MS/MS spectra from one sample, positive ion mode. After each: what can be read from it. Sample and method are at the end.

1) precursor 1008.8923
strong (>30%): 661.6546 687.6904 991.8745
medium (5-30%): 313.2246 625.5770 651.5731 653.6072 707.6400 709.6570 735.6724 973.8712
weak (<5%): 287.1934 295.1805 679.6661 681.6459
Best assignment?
Best ion formula, uncertain: C65H118NO6+. A better scan would help confirm this. Retention time: 72.6 min.
Fragment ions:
- 991.8745: C65H115O6+ (NH3 lost)
- 661.6546: C47H83N+•
- 653.6072: C41H81O5+
- 651.5731: C44H75O3+
- 625.5770: C39H77O5+

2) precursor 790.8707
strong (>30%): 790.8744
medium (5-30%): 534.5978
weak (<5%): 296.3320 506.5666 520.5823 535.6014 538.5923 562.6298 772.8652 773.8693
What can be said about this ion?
Tentatively N,N-dioctadecyloctadecan-1-amine oxide, CCCCCCCCCCCCCCCCCC[N+]([O-])(CCCCCCCCCCCCCCCCCC)CCCCCCCCCCCCCCCCCC or a related isomer (C54H111NO, [M+H]+). Retention time: 72.7 min.
Fragment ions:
- 790.8744: C54H112NO+ (precursor)
- 772.8652: C54H110N+ (H2O lost)
- 562.6298: C39H80N+
- 538.5923: C36H76NO+
- 534.5978: C37H76N+
- 520.5823: C36H74N+
- 506.5666: C35H72N+
- 296.3320: C20H42N+
Structure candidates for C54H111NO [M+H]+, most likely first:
- N,N-dioctadecyloctadecan-1-amine oxide, CCCCCCCCCCCCCCCCCC[N+]([O-])(CCCCCCCCCCCCCCCCCC)CCCCCCCCCCCCCCCCCC 0.60
- not listed 0.40

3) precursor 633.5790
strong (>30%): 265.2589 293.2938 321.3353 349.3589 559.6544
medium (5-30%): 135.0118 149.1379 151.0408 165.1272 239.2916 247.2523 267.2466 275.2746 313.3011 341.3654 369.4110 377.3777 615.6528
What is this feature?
Best ion formula, uncertain: C41H77O4+. Retention time: 72.7 min.

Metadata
Sample origin: Homo sapiens
Acquired on: LTQ Orbitrap Velos
Treatment: MERS-CoV delta16 mutant infection
Material: Calu-3 2B4 cells
Method: lipidomics, positive mode
Time: 7 hours
Project: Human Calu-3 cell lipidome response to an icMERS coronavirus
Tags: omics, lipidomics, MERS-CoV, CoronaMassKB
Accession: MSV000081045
